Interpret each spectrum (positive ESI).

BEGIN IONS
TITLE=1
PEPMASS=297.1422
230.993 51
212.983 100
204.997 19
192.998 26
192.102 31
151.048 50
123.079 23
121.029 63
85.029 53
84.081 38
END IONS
C12H22N2NaO5+; most likely C12H22N2O5 as [M+Na]+. No structure assigned. Some main peaks are unassigned, so the spectrum may be mixed. Collision energy 50.

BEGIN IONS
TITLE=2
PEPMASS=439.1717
439.167 15 C20H27N2O9+ precursor
421.125 2
378.092 1
375.195 3
340.698 2
328.252 1
263.139 100 C14H19N2O3+
250.232 1
107.028 1
59.091 1
END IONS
C20H27N2O9+; most likely C20H26N2O9 as [M+H]+. No structure assigned. A better scan would help confirm this. Estimated probability 0.73. Collision energy 10.

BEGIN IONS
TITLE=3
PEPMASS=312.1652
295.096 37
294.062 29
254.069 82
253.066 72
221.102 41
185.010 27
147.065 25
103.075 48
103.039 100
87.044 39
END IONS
Precursor loses C3H9NO2 to 221.102. Small ions: 103.039 C4H7O3+. Collision energy 25.

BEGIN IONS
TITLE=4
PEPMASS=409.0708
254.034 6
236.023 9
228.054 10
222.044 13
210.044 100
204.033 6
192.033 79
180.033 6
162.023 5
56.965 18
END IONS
Candidate ion formulas, none certain: C17H17N2O8S+ (score 0.60, explains 90%). If right, neutral C17H16N2O8S, [M+H]+. If C17H17N2O8S+: main product ions: 254.034 C7H12NO7S+, 236.023 C7H10NO6S+, 222.044 C7H12NO5S+, 204.033 C7H10NO4S+, 192.033 C6H10NO4S+, 180.033 C5H10NO4S+, 162.023 C5H8NO3S+. Collision energy 50.

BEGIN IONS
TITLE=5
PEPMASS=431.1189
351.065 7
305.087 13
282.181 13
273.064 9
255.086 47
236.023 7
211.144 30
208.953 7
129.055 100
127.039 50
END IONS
Precursor loses C6H8O6 to 255.086. Small ions: 129.055 C6H9O3+, 127.039 C6H7O3+. Collision energy 20.

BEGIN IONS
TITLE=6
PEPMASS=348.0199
107.049 6 C7H7O+
86.096 8
85.029 100 C4H5O2+
85.011 25 C4H5S+
84.081 12
79.054 10 C6H7+
67.054 24 C5H7+
60.081 11
57.033 11 C3H5O+
56.965 12
END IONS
Likely Urothion, CSc1c(C(O)CO)sc2nc3nc(N)[nH]c(=O)c3nc12 (C11H11N5O3S2, [M+Na]+). Another ion of the same compound would help confirm this. Estimated probability 0.75. Collision energy 60.

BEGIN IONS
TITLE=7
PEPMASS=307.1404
259.083 24 C12H11N4O3+
246.045 18
243.088 68 C12H11N4O2+
231.088 65 C11H11N4O2+
230.080 22 C11H10N4O2+•
216.064 100 C10H8N4O2+•
200.070 37 C10H8N4O+•
188.069 24 C9H8N4O+•
114.092 21 C6H12NO+
107.049 32 C7H7O+
END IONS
Best ion formula, uncertain: C14H19N4O4+. Estimated probability 0.57. Collision energy 60.
Candidates for C14H18N4O4 [M+H]+, with the chance of each: Trimethoprim impurity c, COc1cc(C(O)c2cnc(N)nc2N)cc(OC)c1OC 0.30; CCOc1c(O)cc(C(O)c2cnc(N)nc2N)cc1OC (in silico) 0.04; not listed 0.66

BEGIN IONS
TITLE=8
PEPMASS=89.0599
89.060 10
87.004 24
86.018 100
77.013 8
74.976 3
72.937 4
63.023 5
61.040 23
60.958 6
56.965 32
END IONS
Ion formula C4H9O2+; adduct and structure open. May be an in-source fragment. Some main peaks are unassigned, so the spectrum may be mixed. Collision energy 20.

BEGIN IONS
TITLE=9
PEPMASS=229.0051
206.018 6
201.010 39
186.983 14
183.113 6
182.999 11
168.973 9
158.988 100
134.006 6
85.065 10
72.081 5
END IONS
Precursor loses CO to 201.010, CH2O2 to 182.999. Collision energy 25.

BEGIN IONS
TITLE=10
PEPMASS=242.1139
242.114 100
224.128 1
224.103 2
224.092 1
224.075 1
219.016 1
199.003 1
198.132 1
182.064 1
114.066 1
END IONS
Best ion formula, uncertain: C10H16N3O4+. Collision energy 10.

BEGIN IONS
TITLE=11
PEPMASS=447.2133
447.215 14 C23H31N2O7+ precursor
271.181 64 C17H23N2O+
226.123 100 C15H16NO+
182.097 41 C13H12N+
149.023 2
90.091 13 C4H12NO+
85.101 2
71.086 2
END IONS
Best ion formula, uncertain: C23H31N2O7+. Estimated probability 0.66. Collision energy 20.
Candidates for C23H30N2O7 [M]+, with the chance of each: CC(OCC[N+](C)(C)C1OC(C(=O)[O-])C(O)C(O)C1O)(c1ccccc1)c1ccccn1 0.22; not listed 0.78

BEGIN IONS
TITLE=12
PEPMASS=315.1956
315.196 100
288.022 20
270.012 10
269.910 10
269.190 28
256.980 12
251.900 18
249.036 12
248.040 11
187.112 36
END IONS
C20H27O3+; most likely C20H26O3 as [M+H]+. No structure assigned. Collision energy 20.

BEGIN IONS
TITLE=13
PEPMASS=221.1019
165.064 4
132.969 2
103.075 4 C5H11O2+
103.039 44 C4H7O3+
99.044 2
91.054 2
90.948 2
87.044 16 C4H7O2+
59.049 100 C3H7O+
56.965 5
END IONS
C9H17O6+; most likely C9H16O6 as [M+H]+. No structure assigned. Estimated probability 0.85. Collision energy 50.

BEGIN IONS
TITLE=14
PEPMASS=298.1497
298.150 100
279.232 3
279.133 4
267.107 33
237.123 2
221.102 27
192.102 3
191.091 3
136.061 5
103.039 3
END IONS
Precursor loses CH5N to 267.107. Candidate ion formulas, none certain: C11H24NO8+ (score 0.81, explains 39%). If C11H24NO8+: assigned ions: 267.107 C10H19O8+, 221.102 C9H17O6+, 191.091 C8H15O5+, 136.061 C4H10NO4+, 103.039 C4H7O3+. Collision energy 10.

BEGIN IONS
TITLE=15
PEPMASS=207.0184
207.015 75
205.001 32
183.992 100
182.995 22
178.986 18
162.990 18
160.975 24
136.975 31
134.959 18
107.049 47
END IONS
No confident match or formula. Collision energy 20.

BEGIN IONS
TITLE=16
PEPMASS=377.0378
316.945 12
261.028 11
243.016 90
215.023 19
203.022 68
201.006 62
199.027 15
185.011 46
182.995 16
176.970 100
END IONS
Precursor loses C6H8O6 to 201.006. Collision energy 25.

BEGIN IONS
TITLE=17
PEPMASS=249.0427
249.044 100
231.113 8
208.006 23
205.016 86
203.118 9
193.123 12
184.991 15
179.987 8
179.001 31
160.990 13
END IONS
Reads as iron adduct ion (FeC8H17O5+). Estimated probability 0.66. Collision energy 20.

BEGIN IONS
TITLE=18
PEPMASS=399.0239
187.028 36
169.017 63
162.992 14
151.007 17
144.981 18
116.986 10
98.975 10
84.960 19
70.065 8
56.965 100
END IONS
Small ions: 70.065 C4H8N+. Collision energy 80.

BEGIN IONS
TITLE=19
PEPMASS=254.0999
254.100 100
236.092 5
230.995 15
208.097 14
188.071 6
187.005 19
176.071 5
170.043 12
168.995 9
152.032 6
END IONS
Not annotated. Collision energy 20.

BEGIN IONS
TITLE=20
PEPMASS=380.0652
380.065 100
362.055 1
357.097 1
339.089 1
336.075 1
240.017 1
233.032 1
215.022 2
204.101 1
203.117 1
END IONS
Precursor loses H2O to 362.055, CO2 to 336.075. Collision energy 10.

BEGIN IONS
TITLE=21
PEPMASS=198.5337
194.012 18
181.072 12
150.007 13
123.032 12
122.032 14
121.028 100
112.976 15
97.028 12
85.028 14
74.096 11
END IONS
No confident match or formula. Collision energy 25.

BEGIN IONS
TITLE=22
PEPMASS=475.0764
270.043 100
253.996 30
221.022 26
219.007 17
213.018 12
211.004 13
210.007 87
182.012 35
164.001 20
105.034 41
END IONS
Not annotated. Collision energy 40.

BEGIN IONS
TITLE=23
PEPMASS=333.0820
333.083 10 C13H17O10+ precursor
309.901 1
291.030 2
289.064 1
159.028 3
157.050 100 C7H9O4+
140.042 2
139.039 2
85.029 1
END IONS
C13H17O10+; most likely C13H16O10 as [M+H]+. No structure assigned. Estimated probability 0.87. Collision energy 15.

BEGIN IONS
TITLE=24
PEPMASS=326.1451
284.044 5
280.906 6
258.971 17
240.961 7
178.226 5
141.018 6 C6H5O4+
133.086 9 C6H13O3+
115.076 100 C6H11O2+
97.065 6 C6H9O+
69.070 10 C5H9+
END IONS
C12H24NO9+; most likely C12H20O9 as [M+NH4]+. No structure assigned. Estimated probability 0.76. Collision energy 25.

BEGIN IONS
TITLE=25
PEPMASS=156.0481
156.048 100 C7H10NOS+ precursor
154.034 1
145.029 1
141.025 2 C6H7NOS+•
138.959 1
131.975 1
114.966 1
113.964 5
109.052 11 C6H7NO+•
108.045 5 C6H6NO+
END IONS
C7H10NOS+; most likely C7H9NOS as [M+H]+. No structure assigned. Estimated probability 0.76. Collision energy 10.

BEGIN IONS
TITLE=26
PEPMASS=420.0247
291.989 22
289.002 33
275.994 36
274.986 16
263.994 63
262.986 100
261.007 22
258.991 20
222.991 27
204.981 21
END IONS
No annotation. Collision energy 25.

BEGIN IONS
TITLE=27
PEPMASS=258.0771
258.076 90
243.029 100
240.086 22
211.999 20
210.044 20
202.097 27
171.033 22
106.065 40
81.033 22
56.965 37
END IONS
Small ions: 106.065 C7H8N+. Collision energy 30.

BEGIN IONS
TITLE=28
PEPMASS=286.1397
198.124 11 C9H16N3O2+
181.097 11 C9H13N2O2+
155.045 19 C6H7N2O3+
146.060 54 C9H8NO+
113.035 42 C4H5N2O2+
105.034 15 C7H5O+
86.097 90 C5H12N+
85.040 100 C3H5N2O+
84.081 16 C5H10N+
70.065 35 C4H8N+
END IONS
C12H20N3O5+; most likely C12H19N3O5 as [M+H]+. No structure assigned. Estimated probability 0.86. Collision energy 50.

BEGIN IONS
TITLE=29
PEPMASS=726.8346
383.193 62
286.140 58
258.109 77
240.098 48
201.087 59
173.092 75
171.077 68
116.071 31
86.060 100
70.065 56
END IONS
Small ions: 173.092 C7H13N2O3+, 171.077 C7H11N2O3+, 116.071 C5H10NO2+, 86.060 C4H8NO+, 70.065 C4H8N+. Collision energy 40.

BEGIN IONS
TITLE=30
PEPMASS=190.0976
190.098 100 C10H12N3O+ precursor
167.977 1
166.981 1
162.103 3 C9H12N3+
162.055 1
162.012 1
148.985 1
120.081 11 C8H10N+
END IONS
Best ion formula, uncertain: C10H12N3O+. The call may need more than this one scan. Estimated probability 0.84. Collision energy 10.
Candidates for C10H11N3O [M+H]+, with the chance of each: 2-amino-4-benzyl-1,4-dihydroimidazol-5-one, NC1=NC(Cc2ccccc2)C(=O)N1 0.10; not listed 0.90

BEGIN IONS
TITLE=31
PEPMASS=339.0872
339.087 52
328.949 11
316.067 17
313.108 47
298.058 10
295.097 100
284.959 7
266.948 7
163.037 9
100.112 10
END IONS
Precursor loses CO2 to 295.097. Small ions: 100.112 C6H14N+. Collision energy 20.

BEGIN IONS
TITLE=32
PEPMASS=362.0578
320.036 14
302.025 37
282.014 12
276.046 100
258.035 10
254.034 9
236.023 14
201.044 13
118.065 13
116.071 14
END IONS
Small ions: 118.065 C8H8N+, 116.071 C5H10NO2+. Collision energy 20.

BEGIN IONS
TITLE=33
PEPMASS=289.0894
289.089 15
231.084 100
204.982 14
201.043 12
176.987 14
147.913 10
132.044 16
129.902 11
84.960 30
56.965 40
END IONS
Ion formula C10H18NaO8+; adduct and structure open. Another ion of the same compound would help confirm this. Some main peaks are unassigned, so the spectrum may be mixed. Collision energy 50.

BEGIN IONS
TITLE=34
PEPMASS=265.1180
265.118 57 C13H17N2O4+ precursor
260.043 5
247.108 5 C13H15N2O3+
247.071 4
242.012 5
223.112 7
137.060 100 C8H9O2+
130.050 8 C5H8NO3+
129.066 7 C5H9N2O2+
109.065 16 C7H9O+
END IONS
Best ion formula, uncertain: C13H17N2O4+. Estimated probability 0.67. Collision energy 20.

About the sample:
Organism listed for the study: Homo sapiens
Study: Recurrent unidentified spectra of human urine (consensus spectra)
